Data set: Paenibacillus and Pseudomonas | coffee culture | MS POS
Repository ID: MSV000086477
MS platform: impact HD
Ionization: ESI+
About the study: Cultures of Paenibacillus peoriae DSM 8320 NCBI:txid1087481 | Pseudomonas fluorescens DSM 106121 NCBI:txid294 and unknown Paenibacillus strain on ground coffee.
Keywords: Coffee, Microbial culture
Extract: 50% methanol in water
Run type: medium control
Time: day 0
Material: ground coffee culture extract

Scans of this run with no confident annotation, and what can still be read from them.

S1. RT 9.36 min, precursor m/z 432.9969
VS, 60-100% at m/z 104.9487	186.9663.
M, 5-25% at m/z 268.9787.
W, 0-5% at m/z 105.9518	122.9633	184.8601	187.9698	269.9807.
Reads as inorganic or metal-containing ion.

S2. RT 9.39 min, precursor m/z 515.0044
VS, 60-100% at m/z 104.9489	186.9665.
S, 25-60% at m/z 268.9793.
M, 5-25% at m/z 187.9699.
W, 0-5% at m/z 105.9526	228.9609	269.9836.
Reads as inorganic or metal-containing ion.

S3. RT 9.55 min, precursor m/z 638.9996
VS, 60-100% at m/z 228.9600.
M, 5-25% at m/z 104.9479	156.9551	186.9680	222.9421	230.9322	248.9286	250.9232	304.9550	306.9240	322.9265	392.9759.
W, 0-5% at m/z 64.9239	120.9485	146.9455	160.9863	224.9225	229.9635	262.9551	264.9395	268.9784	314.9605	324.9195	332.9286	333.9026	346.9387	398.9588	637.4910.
Reads as inorganic or metal-containing ion.

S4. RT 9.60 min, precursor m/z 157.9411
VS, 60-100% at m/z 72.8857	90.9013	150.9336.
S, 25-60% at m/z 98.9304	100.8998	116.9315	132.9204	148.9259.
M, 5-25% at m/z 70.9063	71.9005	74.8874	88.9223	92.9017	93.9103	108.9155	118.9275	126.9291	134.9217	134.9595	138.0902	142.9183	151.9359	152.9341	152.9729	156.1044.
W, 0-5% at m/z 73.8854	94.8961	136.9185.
Reads as inorganic or metal-containing ion.

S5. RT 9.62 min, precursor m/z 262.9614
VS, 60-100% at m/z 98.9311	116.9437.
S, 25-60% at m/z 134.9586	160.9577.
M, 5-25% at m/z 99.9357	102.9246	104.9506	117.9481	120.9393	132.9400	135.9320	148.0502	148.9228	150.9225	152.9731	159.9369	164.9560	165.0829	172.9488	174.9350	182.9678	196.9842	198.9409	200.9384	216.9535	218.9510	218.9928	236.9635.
Reads as inorganic or metal-containing ion. This scan alone may not settle the call.

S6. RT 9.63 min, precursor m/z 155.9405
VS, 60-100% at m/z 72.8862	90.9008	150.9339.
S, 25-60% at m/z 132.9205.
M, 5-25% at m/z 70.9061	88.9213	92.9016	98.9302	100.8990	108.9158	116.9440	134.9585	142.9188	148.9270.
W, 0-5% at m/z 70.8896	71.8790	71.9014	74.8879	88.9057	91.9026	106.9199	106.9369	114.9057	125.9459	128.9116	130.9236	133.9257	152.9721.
Reads as inorganic or metal-containing ion.

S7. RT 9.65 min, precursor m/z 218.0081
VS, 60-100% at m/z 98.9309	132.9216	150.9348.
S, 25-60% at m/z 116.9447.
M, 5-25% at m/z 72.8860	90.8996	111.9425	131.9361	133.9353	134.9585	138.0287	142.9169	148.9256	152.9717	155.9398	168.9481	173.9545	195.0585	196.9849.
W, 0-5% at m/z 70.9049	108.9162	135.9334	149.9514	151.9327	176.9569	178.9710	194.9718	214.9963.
Reads as inorganic or metal-containing ion.

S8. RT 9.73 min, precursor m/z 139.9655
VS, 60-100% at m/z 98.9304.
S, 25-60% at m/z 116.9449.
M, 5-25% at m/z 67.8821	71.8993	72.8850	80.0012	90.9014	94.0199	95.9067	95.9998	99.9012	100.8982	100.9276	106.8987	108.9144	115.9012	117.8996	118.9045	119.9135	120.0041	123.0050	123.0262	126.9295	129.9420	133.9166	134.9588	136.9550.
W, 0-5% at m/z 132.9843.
Reads as inorganic or metal-containing ion.

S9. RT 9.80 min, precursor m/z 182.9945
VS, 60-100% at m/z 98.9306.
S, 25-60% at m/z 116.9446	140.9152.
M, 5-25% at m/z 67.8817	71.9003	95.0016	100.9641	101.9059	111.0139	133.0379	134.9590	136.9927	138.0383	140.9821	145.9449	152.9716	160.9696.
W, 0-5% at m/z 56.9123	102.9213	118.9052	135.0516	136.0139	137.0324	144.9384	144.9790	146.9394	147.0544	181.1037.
Reads as inorganic or metal-containing ion.

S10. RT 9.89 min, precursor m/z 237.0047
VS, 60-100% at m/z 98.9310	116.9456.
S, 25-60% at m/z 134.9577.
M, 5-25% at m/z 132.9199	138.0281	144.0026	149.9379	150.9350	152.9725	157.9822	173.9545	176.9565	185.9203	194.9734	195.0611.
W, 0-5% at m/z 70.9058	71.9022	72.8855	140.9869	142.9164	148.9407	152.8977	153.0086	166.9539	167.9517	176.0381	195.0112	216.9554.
Reads as inorganic or metal-containing ion.

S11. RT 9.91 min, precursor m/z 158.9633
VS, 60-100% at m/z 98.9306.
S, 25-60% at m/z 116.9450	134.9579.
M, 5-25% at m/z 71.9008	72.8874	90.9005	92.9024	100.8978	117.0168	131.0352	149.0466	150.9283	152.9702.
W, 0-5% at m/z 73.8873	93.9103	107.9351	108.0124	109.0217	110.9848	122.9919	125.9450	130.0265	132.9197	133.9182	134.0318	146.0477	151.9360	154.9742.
Reads as inorganic or metal-containing ion.

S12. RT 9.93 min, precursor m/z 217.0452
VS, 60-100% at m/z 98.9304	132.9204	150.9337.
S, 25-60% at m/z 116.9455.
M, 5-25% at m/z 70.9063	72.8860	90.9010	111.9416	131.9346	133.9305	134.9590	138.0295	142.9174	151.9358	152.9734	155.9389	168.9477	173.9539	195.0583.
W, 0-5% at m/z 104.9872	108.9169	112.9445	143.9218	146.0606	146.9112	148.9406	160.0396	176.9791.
Reads as inorganic or metal-containing ion.

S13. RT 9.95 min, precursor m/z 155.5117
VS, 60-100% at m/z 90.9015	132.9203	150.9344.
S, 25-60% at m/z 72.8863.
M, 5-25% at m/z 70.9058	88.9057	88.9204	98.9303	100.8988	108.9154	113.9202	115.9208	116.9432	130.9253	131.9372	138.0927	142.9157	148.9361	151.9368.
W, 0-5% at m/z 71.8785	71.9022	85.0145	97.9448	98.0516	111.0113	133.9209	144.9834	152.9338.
Reads as inorganic or metal-containing ion.

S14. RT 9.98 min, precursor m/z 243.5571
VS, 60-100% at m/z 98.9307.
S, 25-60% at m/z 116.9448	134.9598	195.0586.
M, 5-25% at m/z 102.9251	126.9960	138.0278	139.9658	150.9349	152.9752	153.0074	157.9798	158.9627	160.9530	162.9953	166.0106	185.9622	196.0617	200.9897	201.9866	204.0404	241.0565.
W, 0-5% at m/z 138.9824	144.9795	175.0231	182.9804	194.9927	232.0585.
Reads as inorganic or metal-containing ion.
